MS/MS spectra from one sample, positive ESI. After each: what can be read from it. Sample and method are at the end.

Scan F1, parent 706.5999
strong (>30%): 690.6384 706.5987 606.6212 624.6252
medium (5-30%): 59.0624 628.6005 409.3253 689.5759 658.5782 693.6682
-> Tentative composition C43H80NO6+. RT = 515 s

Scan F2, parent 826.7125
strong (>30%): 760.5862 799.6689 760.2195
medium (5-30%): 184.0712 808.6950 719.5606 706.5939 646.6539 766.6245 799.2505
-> Tentative composition C49H97NO6P+. Another ion of the same compound would help confirm this. Some main peaks are unassigned, so the spectrum may be mixed. RT = 516 s

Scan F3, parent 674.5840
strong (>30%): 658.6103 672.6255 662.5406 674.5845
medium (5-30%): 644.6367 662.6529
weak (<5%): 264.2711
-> Tentative composition C41H81KNO3+. Another ion of the same compound would help confirm this. Some main peaks are unassigned, so the spectrum may be mixed. RT = 518 s

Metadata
Run type: pooled QC
Method: QTOF positive mode
Data set: Metabolomics Workbench ST000681 - GNPS - Retinal tissue knockout to study efflux of cholesterol (AGCA1/G1 double KO - TY and LysM cre)
Repository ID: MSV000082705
